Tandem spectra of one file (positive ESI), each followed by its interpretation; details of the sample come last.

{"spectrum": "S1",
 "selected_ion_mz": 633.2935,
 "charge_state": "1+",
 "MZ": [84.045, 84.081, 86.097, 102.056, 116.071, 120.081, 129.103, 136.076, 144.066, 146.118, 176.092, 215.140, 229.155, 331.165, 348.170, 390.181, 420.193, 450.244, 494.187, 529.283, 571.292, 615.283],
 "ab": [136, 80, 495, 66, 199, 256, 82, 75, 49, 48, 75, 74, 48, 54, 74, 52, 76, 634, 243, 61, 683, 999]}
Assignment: Losses from the precursor: H2O to 615.283. By mass alone: 136.076 C8H10NO+, 129.103 C6H13N2O+, 116.071 C5H10NO2+, 102.056 C4H8NO2+, 86.097 C5H12N+, 84.081 C5H10N+, 84.045 C4H6NO+. Ranked ion formulas (unconfirmed): C37H42N2NaO6+ (94% of fragment height); C33H46ClN2O8+ (94% of fragment height). It comes off at 6.2 min.

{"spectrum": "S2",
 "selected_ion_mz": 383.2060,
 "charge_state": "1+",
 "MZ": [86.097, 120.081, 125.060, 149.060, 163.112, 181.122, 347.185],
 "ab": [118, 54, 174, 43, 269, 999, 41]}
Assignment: By mass alone: 163.112 C11H15O+, 125.060 C7H9O2+, 86.097 C5H12N+. It comes off at 6.2 min.

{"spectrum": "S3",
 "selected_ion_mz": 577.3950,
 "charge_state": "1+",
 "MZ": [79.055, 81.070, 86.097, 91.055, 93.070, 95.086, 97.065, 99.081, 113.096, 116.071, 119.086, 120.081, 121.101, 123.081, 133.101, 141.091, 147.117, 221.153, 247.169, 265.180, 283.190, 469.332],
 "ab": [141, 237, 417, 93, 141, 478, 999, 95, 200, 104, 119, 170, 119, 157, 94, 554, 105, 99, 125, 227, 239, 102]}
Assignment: By mass alone: 147.117 C11H15+, 141.091 C8H13O2+, 133.101 C10H13+, 123.081 C8H11O+, 121.101 C9H13+, 119.086 C9H11+, 116.071 C5H10NO2+, 113.096 C7H13O+, 99.081 C6H11O+, 97.065 C6H9O+, 95.086 C7H11+, 93.070 C7H9+, 91.055 C7H7+, 86.097 C5H12N+, 81.070 C6H9+, 79.055 C6H7+. It comes off at 6.3 min.

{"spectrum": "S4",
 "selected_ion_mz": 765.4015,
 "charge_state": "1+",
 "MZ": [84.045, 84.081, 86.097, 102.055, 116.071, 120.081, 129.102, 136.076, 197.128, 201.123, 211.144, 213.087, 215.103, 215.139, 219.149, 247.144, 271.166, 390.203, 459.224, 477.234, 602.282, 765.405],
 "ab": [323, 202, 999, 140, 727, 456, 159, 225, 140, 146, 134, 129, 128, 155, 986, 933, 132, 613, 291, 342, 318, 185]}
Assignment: C36H57N6O12+; most likely C36H56N6O12 as [M+H]+. No structure assigned. (p = 0.88). It comes off at 6.1 min.
Fragment ions: 765.405: precursor; 602.282: C29H40N5O9+; 390.203: C20H28N3O5+; 271.166: C13H23N2O4+; 247.144: C14H19N2O2+; 219.149: C13H19N2O+; 215.139: C10H19N2O3+; 215.103: C9H15N2O4+; 213.087: C9H13N2O4+; 211.144: C11H19N2O2+; 201.123: C9H17N2O3+; 197.128: C10H17N2O2+; 136.076: C8H10NO+; 129.102: C6H13N2O+; 116.071: C5H10NO2+; 102.055: C4H8NO2+; 86.097: C5H12N+; 84.081: C5H10N+; 84.045: C4H6NO+

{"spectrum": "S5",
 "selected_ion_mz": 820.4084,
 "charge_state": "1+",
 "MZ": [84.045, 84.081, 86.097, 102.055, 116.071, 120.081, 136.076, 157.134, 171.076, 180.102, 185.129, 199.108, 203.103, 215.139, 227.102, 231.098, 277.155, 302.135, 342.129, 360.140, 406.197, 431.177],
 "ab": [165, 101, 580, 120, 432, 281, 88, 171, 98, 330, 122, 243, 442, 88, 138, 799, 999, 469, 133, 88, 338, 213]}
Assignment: By mass alone: 171.076 C7H11N2O3+, 157.134 C8H17N2O+, 136.076 C8H10NO+, 116.071 C5H10NO2+, 102.055 C4H8NO2+, 86.097 C5H12N+, 84.081 C5H10N+, 84.045 C4H6NO+. It comes off at 6.4 min.

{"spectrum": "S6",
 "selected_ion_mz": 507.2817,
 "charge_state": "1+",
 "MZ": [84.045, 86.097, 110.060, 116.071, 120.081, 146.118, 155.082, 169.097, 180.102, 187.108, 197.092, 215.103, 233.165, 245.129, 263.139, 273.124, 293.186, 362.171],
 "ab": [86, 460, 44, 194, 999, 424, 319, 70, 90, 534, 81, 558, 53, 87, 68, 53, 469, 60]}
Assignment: By mass alone: 169.097 C8H13N2O2+, 155.082 C7H11N2O2+, 146.118 C7H16NO2+, 116.071 C5H10NO2+, 86.097 C5H12N+, 84.045 C4H6NO+. Ranked ion formulas (unconfirmed): C25H39N4O7+ (100% of fragment height). It comes off at 6.1 min.

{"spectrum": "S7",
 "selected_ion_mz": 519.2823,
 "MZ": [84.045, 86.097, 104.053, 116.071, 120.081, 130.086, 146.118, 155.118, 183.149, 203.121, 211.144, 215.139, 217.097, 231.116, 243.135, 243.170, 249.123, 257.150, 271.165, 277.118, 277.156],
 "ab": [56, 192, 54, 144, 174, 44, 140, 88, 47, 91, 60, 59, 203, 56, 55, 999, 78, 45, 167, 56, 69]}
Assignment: By mass alone: 155.118 C8H15N2O+, 146.118 C7H16NO2+, 116.071 C5H10NO2+, 86.097 C5H12N+, 84.045 C4H6NO+. It comes off at 5.9 min.

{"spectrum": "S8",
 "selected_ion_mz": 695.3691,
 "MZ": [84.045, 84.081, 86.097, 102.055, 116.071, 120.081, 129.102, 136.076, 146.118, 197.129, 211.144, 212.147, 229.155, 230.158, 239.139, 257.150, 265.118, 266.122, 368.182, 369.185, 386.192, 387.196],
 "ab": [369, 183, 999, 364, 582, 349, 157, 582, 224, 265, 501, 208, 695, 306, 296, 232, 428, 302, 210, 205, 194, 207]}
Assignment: C33H52N5O11+; most likely C33H51N5O11 as [M+H]+. No structure assigned. The selected precursor is its M+1 isotope peak. (p = 0.76). It comes off at 6.4 min.

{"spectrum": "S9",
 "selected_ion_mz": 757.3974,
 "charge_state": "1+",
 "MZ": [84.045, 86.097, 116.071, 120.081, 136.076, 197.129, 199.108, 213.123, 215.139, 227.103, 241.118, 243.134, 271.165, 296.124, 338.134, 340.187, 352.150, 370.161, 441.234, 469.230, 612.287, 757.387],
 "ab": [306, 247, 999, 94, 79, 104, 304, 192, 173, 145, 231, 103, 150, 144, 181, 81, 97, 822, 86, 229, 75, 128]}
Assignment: By mass alone: 136.076 C8H10NO+, 116.071 C5H10NO2+, 86.097 C5H12N+, 84.045 C4H6NO+. It comes off at 6.1 min.

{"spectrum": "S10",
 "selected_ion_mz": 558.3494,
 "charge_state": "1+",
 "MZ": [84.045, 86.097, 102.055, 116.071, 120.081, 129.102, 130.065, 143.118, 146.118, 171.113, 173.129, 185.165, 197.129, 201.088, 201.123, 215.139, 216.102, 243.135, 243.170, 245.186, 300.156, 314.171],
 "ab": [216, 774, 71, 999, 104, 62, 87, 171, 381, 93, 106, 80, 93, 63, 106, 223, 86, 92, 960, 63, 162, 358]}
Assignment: C26H48N5O8+; most likely C26H47N5O8 as [M+H]+. No structure assigned. (p = 0.81). It comes off at 6.3 min.
Fragment ions: 314.171: C14H24N3O5+; 300.156: C13H22N3O5+; 245.186: C12H25N2O3+; 243.170: C12H23N2O3+; 243.135: C11H19N2O4+; 216.102: C13H14NO2+; 215.139: C10H19N2O3+; 201.123: C9H17N2O3+; 201.088: C8H13N2O4+; 197.129: C10H17N2O2+; 185.165: C10H21N2O+; 173.129: C8H17N2O2+; 171.113: C8H15N2O2+; 146.118: C7H16NO2+; 143.118: C7H15N2O+; 130.065: C9H8N+; 129.102: C6H13N2O+; 116.071: C5H10NO2+; 102.055: C4H8NO2+; 86.097: C5H12N+; 84.045: C4H6NO+

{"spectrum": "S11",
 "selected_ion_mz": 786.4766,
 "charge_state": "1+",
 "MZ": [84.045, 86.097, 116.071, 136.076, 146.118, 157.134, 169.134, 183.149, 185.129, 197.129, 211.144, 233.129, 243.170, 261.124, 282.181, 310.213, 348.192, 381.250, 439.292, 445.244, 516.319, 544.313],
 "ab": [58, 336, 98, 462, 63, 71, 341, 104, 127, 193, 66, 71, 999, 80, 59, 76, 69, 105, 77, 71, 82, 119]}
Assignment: By mass alone: 169.134 C9H17N2O+, 157.134 C8H17N2O+, 146.118 C7H16NO2+, 136.076 C8H10NO+, 116.071 C5H10NO2+, 86.097 C5H12N+, 84.045 C4H6NO+. It comes off at 6.2 min.

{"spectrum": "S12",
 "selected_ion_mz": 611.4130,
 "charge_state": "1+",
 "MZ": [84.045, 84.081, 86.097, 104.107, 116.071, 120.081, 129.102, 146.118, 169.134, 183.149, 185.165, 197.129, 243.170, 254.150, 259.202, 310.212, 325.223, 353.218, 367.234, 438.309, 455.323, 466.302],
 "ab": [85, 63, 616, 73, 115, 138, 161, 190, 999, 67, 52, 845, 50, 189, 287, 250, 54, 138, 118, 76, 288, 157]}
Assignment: Ranked ion formulas (unconfirmed): C30H55N6O7+ (100% of fragment height). Top candidate: [M+H]+ of C30H54N6O7. If C30H55N6O7+: peaks explained: 466.302 C23H40N5O5+, 455.323 C23H43N4O5+, 438.309 C22H40N5O4+, 367.234 C18H31N4O4+, 353.218 C17H29N4O4+, 310.212 C16H28N3O3+, 259.202 C13H27N2O3+, 254.150 C12H20N3O3+, 243.170 C12H23N2O3+, 197.129 C10H17N2O2+, 185.165 C10H21N2O+, 183.149 C10H19N2O+, 169.134 C9H17N2O+, 146.118 C7H16NO2+, 129.102 C6H13N2O+, 116.071 C5H10NO2+, 104.107 C5H14NO+, 86.097 C5H12N+, 84.081 C5H10N+, 84.045 C4H6NO+. It comes off at 6.4 min.

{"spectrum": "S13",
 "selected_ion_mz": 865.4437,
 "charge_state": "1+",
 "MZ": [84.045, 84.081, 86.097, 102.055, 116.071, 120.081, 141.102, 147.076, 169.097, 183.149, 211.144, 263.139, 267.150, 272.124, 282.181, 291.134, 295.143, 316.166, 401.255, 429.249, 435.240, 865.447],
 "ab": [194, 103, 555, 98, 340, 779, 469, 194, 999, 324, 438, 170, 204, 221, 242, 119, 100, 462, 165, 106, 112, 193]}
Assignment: By mass alone: 169.097 C8H13N2O2+, 147.076 C5H11N2O3+, 141.102 C7H13N2O+, 116.071 C5H10NO2+, 102.055 C4H8NO2+, 86.097 C5H12N+, 84.081 C5H10N+, 84.045 C4H6NO+. It comes off at 6.0 min.

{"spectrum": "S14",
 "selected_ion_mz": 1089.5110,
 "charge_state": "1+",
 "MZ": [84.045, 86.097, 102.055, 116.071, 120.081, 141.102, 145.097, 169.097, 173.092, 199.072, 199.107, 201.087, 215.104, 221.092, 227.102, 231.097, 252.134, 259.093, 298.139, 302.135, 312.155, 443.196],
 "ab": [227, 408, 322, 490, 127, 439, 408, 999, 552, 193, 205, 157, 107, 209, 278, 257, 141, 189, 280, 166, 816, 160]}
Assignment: By mass alone: 173.092 C7H13N2O3+, 169.097 C8H13N2O2+, 145.097 C6H13N2O2+, 141.102 C7H13N2O+, 116.071 C5H10NO2+, 102.055 C4H8NO2+, 86.097 C5H12N+, 84.045 C4H6NO+. It comes off at 6.0 min.

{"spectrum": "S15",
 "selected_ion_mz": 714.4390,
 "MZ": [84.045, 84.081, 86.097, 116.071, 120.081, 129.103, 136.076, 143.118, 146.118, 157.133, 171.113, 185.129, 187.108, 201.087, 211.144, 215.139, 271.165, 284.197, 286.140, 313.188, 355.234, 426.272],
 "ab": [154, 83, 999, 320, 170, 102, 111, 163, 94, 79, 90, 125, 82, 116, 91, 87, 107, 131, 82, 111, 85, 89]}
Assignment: By mass alone: 171.113 C8H15N2O2+, 157.133 C8H17N2O+, 146.118 C7H16NO2+, 143.118 C7H15N2O+, 136.076 C8H10NO+, 129.103 C6H13N2O+, 116.071 C5H10NO2+, 86.097 C5H12N+, 84.081 C5H10N+, 84.045 C4H6NO+. Ranked ion formulas (unconfirmed): C33H60N7O10+ (100% of fragment height). It comes off at 6.3 min.

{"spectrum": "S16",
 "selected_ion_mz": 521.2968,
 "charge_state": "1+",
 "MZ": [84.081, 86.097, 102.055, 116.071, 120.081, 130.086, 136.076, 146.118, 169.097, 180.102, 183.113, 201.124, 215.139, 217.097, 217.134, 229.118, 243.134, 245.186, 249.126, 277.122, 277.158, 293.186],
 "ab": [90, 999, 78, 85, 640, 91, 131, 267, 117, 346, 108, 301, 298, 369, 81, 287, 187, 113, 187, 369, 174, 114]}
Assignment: C26H41N4O7+; most likely C26H40N4O7 as [M+H]+. No structure assigned. (p = 0.82). It comes off at 6.4 min.
Fragment ions: 293.186: C16H25N2O3+; 277.158: C18H19N3+•; 249.126: C16H15N3+•; 245.186: C12H25N2O3+; 243.134: C11H19N2O4+; 229.118: C10H17N2O4+; 217.134: C13H17N2O+; 217.097: C12H13N2O2+; 215.139: C10H19N2O3+; 201.124: C9H17N2O3+; 183.113: C9H15N2O2+; 180.102: C10H14NO2+; 169.097: C8H13N2O2+; 146.118: C7H16NO2+; 136.076: C8H10NO+; 130.086: C6H12NO2+; 116.071: C5H10NO2+; 102.055: C4H8NO2+; 86.097: C5H12N+; 84.081: C5H10N+

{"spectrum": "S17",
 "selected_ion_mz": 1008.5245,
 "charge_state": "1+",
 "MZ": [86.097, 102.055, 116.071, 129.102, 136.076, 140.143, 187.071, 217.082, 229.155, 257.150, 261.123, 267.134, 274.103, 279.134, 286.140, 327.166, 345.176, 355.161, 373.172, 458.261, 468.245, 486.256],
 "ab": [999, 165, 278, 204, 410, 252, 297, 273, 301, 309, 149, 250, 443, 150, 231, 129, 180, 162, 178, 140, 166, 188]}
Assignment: Best ion formula, uncertain: C46H74N9O16+. (p = 0.51). It comes off at 5.9 min.
Fragment ions: 286.140: C12H20N3O5+; 279.134: C14H19N2O4+; 274.103: C10H16N3O6+; 267.134: C13H19N2O4+; 261.123: C14H17N2O3+; 257.150: C12H21N2O4+; 229.155: C11H21N2O3+; 217.082: C8H13N2O5+; 187.071: C7H11N2O4+; 140.143: C9H18N+; 136.076: C8H10NO+; 129.102: C6H13N2O+; 116.071: C5H10NO2+; 102.055: C4H8NO2+; 86.097: C5H12N+

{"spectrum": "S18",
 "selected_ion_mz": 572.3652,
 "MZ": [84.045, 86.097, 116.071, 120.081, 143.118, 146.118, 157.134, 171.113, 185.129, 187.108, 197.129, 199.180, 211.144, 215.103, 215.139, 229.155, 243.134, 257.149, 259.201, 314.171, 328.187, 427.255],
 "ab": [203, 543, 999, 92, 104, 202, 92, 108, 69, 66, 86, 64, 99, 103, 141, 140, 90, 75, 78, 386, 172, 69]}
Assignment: C27H50N5O8+; most likely C27H49N5O8 as [M+H]+. No structure assigned. (p = 0.82). It comes off at 6.2 min.
Fragment ions: 427.255: C20H35N4O6+; 328.187: C15H26N3O5+; 314.171: C14H24N3O5+; 259.201: C13H27N2O3+; 257.149: C12H21N2O4+; 243.134: C11H19N2O4+; 229.155: C11H21N2O3+; 215.139: C10H19N2O3+; 215.103: C9H15N2O4+; 211.144: C11H19N2O2+; 199.180: C11H23N2O+; 197.129: C10H17N2O2+; 187.108: C8H15N2O3+; 185.129: C9H17N2O2+; 171.113: C8H15N2O2+; 157.134: C8H17N2O+; 146.118: C7H16NO2+; 143.118: C7H15N2O+; 116.071: C5H10NO2+; 86.097: C5H12N+; 84.045: C4H6NO+

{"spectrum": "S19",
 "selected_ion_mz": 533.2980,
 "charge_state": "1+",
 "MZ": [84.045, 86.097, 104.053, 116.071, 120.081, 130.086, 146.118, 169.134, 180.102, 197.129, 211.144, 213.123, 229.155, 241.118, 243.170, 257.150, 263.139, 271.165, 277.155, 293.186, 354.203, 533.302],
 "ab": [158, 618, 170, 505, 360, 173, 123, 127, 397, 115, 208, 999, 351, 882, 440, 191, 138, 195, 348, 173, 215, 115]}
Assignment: By mass alone: 169.134 C9H17N2O+, 146.118 C7H16NO2+, 130.086 C6H12NO2+, 116.071 C5H10NO2+, 86.097 C5H12N+, 84.045 C4H6NO+. Ranked ion formulas (unconfirmed): C27H41N4O7+ (96% of fragment height); C30H42N2NaO5+ (92% of fragment height). It comes off at 6.2 min.

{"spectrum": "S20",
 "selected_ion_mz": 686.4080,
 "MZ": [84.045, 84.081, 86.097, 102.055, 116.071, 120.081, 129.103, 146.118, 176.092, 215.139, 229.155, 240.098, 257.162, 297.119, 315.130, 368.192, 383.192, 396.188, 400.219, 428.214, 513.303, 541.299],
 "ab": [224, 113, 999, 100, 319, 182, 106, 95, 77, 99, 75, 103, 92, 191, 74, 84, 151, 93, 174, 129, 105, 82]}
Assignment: Best ion formula, uncertain: C31H56N7O10+. (p = 0.58). It comes off at 6.4 min.
Fragment ions: 541.299: C24H41N6O8+; 513.303: C23H41N6O7+; 428.214: C18H30N5O7+; 240.098: C10H14N3O4+; 229.155: C11H21N2O3+; 215.139: C10H19N2O3+; 176.092: C7H14NO4+; 146.118: C7H16NO2+; 129.103: C6H13N2O+; 116.071: C5H10NO2+; 102.055: C4H8NO2+; 86.097: C5H12N+; 84.081: C5H10N+; 84.045: C4H6NO+

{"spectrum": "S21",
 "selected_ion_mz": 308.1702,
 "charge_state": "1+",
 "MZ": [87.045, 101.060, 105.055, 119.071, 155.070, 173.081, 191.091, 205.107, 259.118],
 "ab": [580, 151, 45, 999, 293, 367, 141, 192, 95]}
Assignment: [M+NH4]+ of C13H22O7; best candidate, uncertain: COC(=O)CC(C)OC(=O)CC(C)OC(=O)CC(C)O. (p = 0.51). It comes off at 6.3 min.
Possible structures for C13H22O7 [M+NH4]+ (probability): COC(=O)CC(C)OC(=O)CC(C)OC(=O)CC(C)O (51%); other (49%)
Fragment ions: 259.118: C12H19O6+; 205.107: C9H17O5+; 191.091: C8H15O5+; 173.081: C8H13O4+; 155.070: C8H11O3+; 119.071: C5H11O3+; 105.055: C4H9O3+; 101.060: C5H9O2+; 87.045: C4H7O2+

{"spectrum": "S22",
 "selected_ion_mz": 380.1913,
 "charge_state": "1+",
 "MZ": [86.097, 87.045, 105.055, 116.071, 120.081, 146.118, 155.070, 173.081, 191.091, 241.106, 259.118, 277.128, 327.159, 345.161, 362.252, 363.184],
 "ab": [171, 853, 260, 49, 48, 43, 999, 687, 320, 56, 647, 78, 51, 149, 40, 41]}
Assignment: [M+NH4]+ of C16H26O9; best candidate, uncertain: CC(O)CC(=O)OC(C)CC(=O)OC(C)CC(=O)OC(C)CC(=O)O. (p = 0.70). It comes off at 6.2 min.
Possible structures for C16H26O9 [M+NH4]+ (probability): CC(O)CC(=O)OC(C)CC(=O)OC(C)CC(=O)OC(C)CC(=O)O (70%); other (30%)
Fragment ions: 277.128: C12H21O7+; 259.118: C12H19O6+; 191.091: C8H15O5+; 173.081: C8H13O4+; 155.070: C8H11O3+; 105.055: C4H9O3+; 87.045: C4H7O2+

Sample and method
Source given for the study: Lingulodinium
Instrument: Q Exactive
Run details: method: positive mode; material: seawater dissolved organic matter (PPL extracted); setting: coastal pier, red tide bloom
Dataset: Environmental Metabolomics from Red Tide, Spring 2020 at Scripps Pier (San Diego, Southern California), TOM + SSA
